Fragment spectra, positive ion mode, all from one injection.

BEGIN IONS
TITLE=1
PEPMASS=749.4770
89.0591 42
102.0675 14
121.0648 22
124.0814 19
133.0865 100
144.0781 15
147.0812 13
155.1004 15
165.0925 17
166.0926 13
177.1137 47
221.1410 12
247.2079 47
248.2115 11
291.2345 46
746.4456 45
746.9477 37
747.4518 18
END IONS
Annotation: By mass alone: 89.0591 C4H9O2+. RT = 416 s

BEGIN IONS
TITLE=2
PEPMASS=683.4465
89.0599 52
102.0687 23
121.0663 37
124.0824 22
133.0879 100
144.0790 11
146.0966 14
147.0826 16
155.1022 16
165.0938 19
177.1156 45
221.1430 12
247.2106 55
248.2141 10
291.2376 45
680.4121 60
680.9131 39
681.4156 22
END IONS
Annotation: By mass alone: 89.0599 C4H9O2+. RT = 417 s

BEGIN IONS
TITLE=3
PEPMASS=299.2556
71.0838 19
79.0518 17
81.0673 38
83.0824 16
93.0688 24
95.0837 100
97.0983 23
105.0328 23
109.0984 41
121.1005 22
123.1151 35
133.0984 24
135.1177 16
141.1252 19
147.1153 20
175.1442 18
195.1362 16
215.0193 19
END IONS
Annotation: The ion is C18H35O3+. This scan alone may not settle the call. Some main peaks are unassigned, so the spectrum may be mixed. RT = 373 s

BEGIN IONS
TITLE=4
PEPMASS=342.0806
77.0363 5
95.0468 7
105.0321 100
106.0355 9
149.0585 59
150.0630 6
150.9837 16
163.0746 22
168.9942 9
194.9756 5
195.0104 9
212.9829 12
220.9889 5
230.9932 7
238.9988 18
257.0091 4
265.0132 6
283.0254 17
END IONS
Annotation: Likely calcium adduct ion: CaC17H19N2OCl+. Estimated probability 0.55. RT = 364 s

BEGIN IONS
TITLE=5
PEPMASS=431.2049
105.0331 16 C7H5O+
107.0841 12
119.0838 33
133.0637 16 C9H9O+
135.0790 28
145.0638 25 C10H9O+
149.0598 40 C9H9O2+
163.0758 12 C10H11O2+
176.0826 10
185.0014 8
189.0905 8 C12H13O2+
221.1174 94 C13H17O3+
239.1268 17 C13H19O4+
265.1440 100 C15H21O4+
266.1453 15
341.1321 9
343.1577 9 C20H23O5+
429.2952 10
END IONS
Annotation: Tentative composition C24H31O7+. This scan alone may not settle the call. Estimated probability 0.78. RT = 354 s

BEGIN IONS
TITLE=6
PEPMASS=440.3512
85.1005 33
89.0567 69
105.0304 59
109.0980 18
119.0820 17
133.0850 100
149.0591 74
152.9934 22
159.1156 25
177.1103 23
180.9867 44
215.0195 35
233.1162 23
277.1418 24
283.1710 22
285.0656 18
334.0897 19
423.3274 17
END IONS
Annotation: Losses from the precursor: NH3 to 423.3274. By mass alone: 85.1005 C6H13+. RT = 385 s

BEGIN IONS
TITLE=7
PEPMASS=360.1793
105.0315 28
106.0347 3
121.0283 2
127.1101 1
149.0590 100 C9H9O2+
150.0622 13
163.0732 2
179.0687 1
201.1473 3
217.1433 2
END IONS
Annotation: The ion is C20H26NO5+. This scan alone may not settle the call. Estimated probability 0.95. RT = 362 s

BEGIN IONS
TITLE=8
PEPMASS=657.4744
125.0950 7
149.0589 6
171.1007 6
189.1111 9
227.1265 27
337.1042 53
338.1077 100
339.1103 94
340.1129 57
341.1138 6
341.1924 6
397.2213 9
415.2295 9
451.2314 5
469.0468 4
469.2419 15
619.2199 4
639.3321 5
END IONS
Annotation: Tentative composition C33H69O12+. This spectrum alone may not be enough to confirm it. RT = 359 s

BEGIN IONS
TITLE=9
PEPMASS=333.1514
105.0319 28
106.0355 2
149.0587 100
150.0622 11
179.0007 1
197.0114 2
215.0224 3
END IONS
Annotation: [M+NH4]+ of C18H18O5, probably Diethylene glycol dibenzoate, O=C(OCCOCCOC(=O)c1ccccc1)c1ccccc1. What was isolated is the M+1 isotope of that ion. Estimated probability 0.78. RT = 362 s

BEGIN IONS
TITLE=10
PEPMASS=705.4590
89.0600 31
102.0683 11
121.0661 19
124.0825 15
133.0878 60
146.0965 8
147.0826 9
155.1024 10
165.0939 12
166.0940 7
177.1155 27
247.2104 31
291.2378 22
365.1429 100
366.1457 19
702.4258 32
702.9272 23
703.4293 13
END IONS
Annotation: By mass alone: 89.0600 C4H9O2+. RT = 417 s

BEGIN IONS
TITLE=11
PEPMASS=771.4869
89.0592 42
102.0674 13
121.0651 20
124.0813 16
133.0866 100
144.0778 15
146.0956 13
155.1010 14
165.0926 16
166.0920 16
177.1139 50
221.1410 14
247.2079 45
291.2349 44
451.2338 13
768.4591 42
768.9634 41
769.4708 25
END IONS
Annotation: By mass alone: 89.0592 C4H9O2+. RT = 416 s

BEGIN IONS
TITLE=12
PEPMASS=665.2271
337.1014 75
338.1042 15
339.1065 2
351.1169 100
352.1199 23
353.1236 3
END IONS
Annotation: Ranked ion formulas (unconfirmed): C28H41O18+, score 0.33; C35H37O13+, score 0.15. RT = 382 s

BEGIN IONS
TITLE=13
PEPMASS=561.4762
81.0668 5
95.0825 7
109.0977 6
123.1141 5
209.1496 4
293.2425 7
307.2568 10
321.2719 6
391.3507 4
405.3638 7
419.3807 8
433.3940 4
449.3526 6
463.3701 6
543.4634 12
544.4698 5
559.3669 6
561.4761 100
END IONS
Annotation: Losses from the precursor: H2O to 543.4634. RT = 410 s

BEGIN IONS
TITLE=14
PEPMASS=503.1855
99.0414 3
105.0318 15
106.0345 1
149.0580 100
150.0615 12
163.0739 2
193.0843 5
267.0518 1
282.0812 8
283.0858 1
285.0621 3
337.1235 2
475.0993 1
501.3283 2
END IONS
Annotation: Tentative composition C26H31O10+. This scan alone may not settle the call. Some main peaks are unassigned, so the spectrum may be mixed. RT = 374 s

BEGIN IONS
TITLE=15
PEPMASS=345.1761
105.0307 100
106.0343 8
119.0488 2
119.0804 4
149.0577 3
155.0670 8
156.9865 4
163.0733 87
164.0770 12
215.0177 3
233.0537 4 C7H15NaO5P+
235.0307 29
289.1133 6
291.0933 30
292.0916 3
345.1780 15 C15H31NaO5P+ (precursor)
END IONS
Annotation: Tentative composition C15H31NaO5P+. This scan alone may not settle the call. Estimated probability 0.67. RT = 391 s.
Chance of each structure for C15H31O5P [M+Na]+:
butyl 3-dibutoxyphosphorylpropanoate, CCCCOC(=O)CCP(=O)(OCCCC)OCCCC 29%
butyl 2-dibutoxyphosphorylpropanoate, CCCCOC(=O)C(C)P(=O)(OCCCC)OCCCC 4%
none of these 67%

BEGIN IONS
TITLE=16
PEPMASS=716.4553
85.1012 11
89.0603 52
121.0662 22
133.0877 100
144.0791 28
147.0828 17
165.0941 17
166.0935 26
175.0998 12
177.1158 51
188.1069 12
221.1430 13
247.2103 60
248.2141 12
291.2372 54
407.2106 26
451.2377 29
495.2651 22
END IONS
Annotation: By mass alone: 89.0603 C4H9O2+, 85.1012 C6H13+. RT = 418 s

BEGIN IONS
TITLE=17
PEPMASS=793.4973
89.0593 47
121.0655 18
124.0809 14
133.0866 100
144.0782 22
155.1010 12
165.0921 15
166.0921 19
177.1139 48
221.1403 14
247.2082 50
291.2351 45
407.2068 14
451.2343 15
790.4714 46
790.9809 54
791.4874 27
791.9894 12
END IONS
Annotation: By mass alone: 89.0593 C4H9O2+. RT = 416 s

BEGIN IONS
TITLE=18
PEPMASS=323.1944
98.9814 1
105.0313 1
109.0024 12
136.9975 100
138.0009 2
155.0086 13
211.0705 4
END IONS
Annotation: Ranked ion formulas (unconfirmed): C17H27N2O4+, score 0.17. RT = 388 s

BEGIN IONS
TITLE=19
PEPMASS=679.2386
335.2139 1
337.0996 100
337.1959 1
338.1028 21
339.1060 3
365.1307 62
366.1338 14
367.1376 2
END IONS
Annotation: Ranked ion formulas (unconfirmed): C36H39O13+, score 0.20. RT = 396 s

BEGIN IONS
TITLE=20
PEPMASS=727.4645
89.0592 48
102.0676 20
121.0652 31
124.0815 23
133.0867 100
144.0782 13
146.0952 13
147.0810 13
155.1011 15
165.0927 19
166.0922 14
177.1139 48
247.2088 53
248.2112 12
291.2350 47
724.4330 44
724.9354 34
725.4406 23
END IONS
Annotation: By mass alone: 89.0592 C4H9O2+. RT = 415 s

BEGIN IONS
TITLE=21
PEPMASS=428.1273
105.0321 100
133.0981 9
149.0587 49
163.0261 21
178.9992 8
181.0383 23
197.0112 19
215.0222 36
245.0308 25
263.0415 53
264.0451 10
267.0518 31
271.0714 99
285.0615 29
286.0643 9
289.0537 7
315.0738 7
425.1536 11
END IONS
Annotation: Ranked ion formulas (unconfirmed): C21H22N3O5S+, score 0.14. RT = 373 s

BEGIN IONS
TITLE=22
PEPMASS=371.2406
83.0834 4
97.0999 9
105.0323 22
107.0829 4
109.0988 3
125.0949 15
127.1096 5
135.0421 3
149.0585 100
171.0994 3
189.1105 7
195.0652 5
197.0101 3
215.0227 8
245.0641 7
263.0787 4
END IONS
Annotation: Tentative composition C20H35O6+. This ion alone may not settle the call. RT = 371 s

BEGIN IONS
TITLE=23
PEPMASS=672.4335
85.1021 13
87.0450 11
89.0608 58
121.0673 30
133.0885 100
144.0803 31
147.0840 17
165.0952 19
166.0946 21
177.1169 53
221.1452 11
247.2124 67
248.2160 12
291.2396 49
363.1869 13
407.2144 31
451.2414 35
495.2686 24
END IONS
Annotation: By mass alone: 89.0608 C4H9O2+, 87.0450 C4H7O2+, 85.1021 C6H13+. RT = 419 s

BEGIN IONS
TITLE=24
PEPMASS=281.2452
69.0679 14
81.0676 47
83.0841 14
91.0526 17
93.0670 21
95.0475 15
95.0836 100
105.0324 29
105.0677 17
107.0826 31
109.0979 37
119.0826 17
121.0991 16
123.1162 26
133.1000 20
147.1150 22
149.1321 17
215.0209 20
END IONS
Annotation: The ion is C18H33O2+. This scan alone may not settle the call. Some main peaks are unassigned, so the spectrum may be mixed. RT = 374 s

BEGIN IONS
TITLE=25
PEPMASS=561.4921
89.0591 28
95.0848 7 C7H11+
102.0676 11
121.0650 31 C8H9O+
124.0814 10
133.0869 35
147.0807 7 C10H11O+
165.0923 10 C10H13O2+
177.1147 13
247.2085 18 C17H27O+
291.2343 11 C19H31O2+
307.2653 9 C20H35O2+
321.2833 7 C21H37O2+
419.3916 7 C28H51O2+
449.3665 8 C28H49O4+
451.2347 8
543.4812 14 C36H63O3+
561.4922 100 C36H65O4+ (precursor)
END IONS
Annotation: The ion is C36H65O4+. This scan alone may not settle the call. Estimated probability 0.97. RT = 416 s

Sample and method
Organism: Homo sapiens
MS platform: maXis
Preparation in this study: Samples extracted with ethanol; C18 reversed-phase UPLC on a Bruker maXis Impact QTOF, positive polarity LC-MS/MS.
Clinical group: healthy late preterm infant
Method: C18 RP-UPLC maXis Impact positive mode
Material: feces
Tags: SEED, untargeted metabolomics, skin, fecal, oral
